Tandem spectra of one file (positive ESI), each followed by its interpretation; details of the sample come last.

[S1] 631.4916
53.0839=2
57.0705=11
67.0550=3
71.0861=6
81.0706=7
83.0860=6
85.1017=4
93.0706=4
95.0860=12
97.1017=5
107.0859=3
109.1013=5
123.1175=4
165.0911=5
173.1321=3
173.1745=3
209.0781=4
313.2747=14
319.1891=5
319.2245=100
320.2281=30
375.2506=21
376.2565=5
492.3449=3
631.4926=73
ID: By mass alone: 109.1013 C8H13+, 95.0860 C7H11+, 83.0860 C6H11+, 81.0706 C6H9+, 71.0861 C5H11+, 57.0705 C4H9+. Observed at 577 s.

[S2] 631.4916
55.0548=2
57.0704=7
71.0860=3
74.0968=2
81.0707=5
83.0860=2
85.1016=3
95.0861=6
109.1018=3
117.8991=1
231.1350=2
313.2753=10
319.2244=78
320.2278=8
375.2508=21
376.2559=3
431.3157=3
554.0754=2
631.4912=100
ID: By mass alone: 95.0861 C7H11+, 81.0707 C6H9+, 57.0704 C4H9+. Observed at 578 s.

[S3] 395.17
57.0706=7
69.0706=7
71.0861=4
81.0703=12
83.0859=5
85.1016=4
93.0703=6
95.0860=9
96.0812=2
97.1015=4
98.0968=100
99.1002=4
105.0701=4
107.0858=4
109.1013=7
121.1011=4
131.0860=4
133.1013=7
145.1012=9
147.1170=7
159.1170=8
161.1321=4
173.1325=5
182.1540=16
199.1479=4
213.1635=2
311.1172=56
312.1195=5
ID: By mass alone: 173.1325 C13H17+, 159.1170 C12H15+, 145.1012 C11H13+, 109.1013 C8H13+, 98.0968 C6H12N+, 95.0860 C7H11+, 93.0703 C7H9+, 83.0859 C6H11+, 81.0703 C6H9+, 69.0706 C5H9+, 57.0706 C4H9+. Observed at 579 s.

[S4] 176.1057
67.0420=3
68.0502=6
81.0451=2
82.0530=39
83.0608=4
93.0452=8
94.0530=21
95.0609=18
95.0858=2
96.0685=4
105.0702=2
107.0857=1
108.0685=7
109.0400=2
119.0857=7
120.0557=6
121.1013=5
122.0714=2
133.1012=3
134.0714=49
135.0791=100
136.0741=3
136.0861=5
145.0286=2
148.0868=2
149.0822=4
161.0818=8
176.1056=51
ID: By mass alone: 134.0714 C7H8N3+, 120.0557 C6H6N3+, 119.0857 C9H11+, 68.0502 C4H6N+. Observed at 579 s.

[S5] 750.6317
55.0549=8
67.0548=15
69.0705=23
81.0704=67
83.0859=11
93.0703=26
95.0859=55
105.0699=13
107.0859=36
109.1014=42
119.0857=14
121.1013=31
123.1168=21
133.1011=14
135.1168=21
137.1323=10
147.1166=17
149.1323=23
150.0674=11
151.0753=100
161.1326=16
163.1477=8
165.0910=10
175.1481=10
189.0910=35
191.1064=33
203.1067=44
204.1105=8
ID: By mass alone: 163.1477 C12H19+, 161.1326 C12H17+, 149.1323 C11H17+, 137.1323 C10H17+, 119.0857 C9H11+, 109.1014 C8H13+, 107.0859 C8H11+, 105.0699 C8H9+, 95.0859 C7H11+, 93.0703 C7H9+, 83.0859 C6H11+, 81.0704 C6H9+, 69.0705 C5H9+, 67.0548 C5H7+, 55.0549 C4H7+. Observed at 579 s.

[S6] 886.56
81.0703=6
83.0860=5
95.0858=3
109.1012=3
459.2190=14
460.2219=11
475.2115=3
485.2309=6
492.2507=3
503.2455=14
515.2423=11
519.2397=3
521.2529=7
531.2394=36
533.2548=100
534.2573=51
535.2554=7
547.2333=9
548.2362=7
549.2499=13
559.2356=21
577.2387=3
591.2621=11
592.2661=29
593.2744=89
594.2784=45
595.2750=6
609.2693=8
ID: Tentative composition C55H73N4O6+. The selected precursor is its M+1 isotope peak. Observed at 580 s.

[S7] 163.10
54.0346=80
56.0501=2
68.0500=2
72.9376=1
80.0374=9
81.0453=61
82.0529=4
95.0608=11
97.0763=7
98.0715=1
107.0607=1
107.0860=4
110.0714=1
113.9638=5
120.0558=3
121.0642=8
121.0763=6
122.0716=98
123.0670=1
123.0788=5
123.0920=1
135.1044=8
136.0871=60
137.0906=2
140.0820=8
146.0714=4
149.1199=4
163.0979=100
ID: By mass alone: 122.0716 C6H8N3+, 121.0763 C7H9N2+, 95.0608 C5H7N2+, 81.0453 C4H5N2+, 54.0346 C3H4N+. Observed at 581 s.

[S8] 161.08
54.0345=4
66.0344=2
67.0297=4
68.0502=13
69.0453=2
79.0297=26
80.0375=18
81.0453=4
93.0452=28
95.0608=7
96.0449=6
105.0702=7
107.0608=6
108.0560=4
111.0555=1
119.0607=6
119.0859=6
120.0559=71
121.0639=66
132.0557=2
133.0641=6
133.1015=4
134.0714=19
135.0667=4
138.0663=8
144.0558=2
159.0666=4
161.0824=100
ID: By mass alone: 107.0608 C6H7N2+, 96.0449 C5H6NO+, 95.0608 C5H7N2+, 93.0452 C5H5N2+, 81.0453 C4H5N2+, 79.0297 C4H3N2+, 68.0502 C4H6N+, 67.0297 C3H3N2+, 54.0345 C3H4N+. Observed at 581 s.

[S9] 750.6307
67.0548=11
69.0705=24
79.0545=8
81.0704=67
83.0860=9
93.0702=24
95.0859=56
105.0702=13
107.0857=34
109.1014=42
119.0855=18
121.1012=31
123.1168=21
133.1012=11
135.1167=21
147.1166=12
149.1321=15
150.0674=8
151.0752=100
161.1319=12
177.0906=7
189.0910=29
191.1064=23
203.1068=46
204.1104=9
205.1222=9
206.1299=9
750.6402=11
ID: By mass alone: 149.1321 C11H17+, 119.0855 C9H11+, 109.1014 C8H13+, 107.0857 C8H11+, 105.0702 C8H9+, 95.0859 C7H11+, 93.0702 C7H9+, 83.0860 C6H11+, 81.0704 C6H9+, 79.0545 C6H7+, 69.0705 C5H9+, 67.0548 C5H7+. Observed at 582 s.

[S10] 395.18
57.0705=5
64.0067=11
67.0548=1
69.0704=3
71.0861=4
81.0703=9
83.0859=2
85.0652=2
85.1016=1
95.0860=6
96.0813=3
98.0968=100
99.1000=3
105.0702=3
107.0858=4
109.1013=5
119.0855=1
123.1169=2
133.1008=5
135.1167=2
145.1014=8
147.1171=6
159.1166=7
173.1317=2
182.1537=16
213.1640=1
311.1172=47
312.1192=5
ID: By mass alone: 159.1166 C12H15+, 145.1014 C11H13+, 98.0968 C6H12N+, 95.0860 C7H11+, 81.0703 C6H9+. Observed at 582 s.

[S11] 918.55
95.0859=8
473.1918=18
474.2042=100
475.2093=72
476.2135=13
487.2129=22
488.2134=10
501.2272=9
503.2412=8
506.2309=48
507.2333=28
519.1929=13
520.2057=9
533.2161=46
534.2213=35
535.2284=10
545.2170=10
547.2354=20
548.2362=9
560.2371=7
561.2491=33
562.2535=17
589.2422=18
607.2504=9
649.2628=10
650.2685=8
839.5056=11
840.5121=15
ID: Ion C55H73N4O8+, likely [M+H]+ of C55H72N4O8; structure open. Likely class: Tetrapyrroles and derivatives. The selected precursor is its M+1 isotope peak. Observed at 583 s.

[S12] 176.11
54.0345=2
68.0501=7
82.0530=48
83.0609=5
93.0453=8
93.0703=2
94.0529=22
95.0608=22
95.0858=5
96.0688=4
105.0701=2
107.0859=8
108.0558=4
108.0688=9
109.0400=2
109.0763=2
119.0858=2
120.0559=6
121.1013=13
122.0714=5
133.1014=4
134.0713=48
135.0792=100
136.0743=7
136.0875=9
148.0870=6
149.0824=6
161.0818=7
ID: Unknown. Observed at 583 s.

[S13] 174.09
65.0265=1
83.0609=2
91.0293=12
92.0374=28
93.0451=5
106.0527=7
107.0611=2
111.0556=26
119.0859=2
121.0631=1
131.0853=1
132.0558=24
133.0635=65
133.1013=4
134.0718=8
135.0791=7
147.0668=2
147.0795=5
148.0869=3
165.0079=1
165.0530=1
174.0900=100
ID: By mass alone: 132.0558 C7H6N3+. Observed at 584 s.

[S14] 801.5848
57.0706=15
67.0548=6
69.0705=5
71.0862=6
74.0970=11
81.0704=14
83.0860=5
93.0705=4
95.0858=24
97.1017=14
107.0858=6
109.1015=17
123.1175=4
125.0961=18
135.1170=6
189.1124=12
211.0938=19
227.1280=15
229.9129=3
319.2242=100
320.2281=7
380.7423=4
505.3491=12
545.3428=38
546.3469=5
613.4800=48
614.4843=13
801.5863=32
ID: By mass alone: 125.0961 C8H13O+, 109.1015 C8H13+, 107.0858 C8H11+, 97.1017 C7H13+, 95.0858 C7H11+, 83.0860 C6H11+, 81.0704 C6H9+, 74.0970 C4H12N+, 71.0862 C5H11+, 69.0705 C5H9+, 67.0548 C5H7+, 57.0706 C4H9+. Observed at 584 s.

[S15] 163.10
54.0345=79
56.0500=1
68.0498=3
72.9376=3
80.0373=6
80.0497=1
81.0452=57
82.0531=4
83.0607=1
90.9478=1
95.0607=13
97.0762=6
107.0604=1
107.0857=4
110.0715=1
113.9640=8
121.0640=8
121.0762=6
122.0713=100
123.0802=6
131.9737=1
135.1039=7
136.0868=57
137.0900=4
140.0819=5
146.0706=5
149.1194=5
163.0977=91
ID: By mass alone: 95.0607 C5H7N2+, 81.0452 C4H5N2+, 54.0345 C3H4N+. Observed at 584 s.

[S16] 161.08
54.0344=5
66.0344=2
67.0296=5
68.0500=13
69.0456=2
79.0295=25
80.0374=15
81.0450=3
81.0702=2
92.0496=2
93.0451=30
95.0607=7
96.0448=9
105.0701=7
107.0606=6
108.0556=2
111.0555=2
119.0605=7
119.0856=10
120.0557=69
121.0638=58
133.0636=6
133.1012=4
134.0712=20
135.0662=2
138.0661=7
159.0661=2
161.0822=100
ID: By mass alone: 107.0606 C6H7N2+, 96.0448 C5H6NO+, 95.0607 C5H7N2+, 93.0451 C5H5N2+, 79.0295 C4H3N2+, 68.0500 C4H6N+, 67.0296 C3H3N2+, 54.0344 C3H4N+. Observed at 584 s.

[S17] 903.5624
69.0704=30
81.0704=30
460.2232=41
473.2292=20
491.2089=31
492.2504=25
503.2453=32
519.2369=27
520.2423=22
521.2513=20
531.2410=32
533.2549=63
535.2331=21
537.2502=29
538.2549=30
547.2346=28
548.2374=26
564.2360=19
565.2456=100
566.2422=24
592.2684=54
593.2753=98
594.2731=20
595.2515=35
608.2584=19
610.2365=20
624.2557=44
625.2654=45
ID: By mass alone: 81.0704 C6H9+, 69.0704 C5H9+. Observed at 585 s.

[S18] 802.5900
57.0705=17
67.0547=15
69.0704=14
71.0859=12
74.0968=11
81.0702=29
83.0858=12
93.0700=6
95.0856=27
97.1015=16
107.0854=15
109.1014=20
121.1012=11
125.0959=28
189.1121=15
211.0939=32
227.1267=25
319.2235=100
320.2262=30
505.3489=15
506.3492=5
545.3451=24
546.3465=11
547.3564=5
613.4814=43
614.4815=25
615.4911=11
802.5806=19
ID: By mass alone: 109.1014 C8H13+, 107.0854 C8H11+, 97.1015 C7H13+, 95.0856 C7H11+, 93.0700 C7H9+, 83.0858 C6H11+, 81.0702 C6H9+, 74.0968 C4H12N+, 71.0859 C5H11+, 69.0704 C5H9+, 67.0547 C5H7+, 57.0705 C4H9+. Observed at 585 s.

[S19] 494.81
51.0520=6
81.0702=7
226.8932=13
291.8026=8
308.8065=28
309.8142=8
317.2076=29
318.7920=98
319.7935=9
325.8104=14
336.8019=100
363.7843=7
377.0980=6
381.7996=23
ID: Reads as inorganic or metal-containing ion. Observed at 586 s.

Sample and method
Organism: Euphorbiaceae
Mass spectrometer: Q-Exactive Plus
Preparation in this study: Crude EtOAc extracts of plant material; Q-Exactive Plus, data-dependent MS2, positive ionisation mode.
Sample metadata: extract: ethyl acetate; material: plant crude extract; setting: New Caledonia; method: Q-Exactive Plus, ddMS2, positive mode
Dataset: New Caledonian Euphorbiaceae part1
Tags: euphorbiaceae, new-caledonia
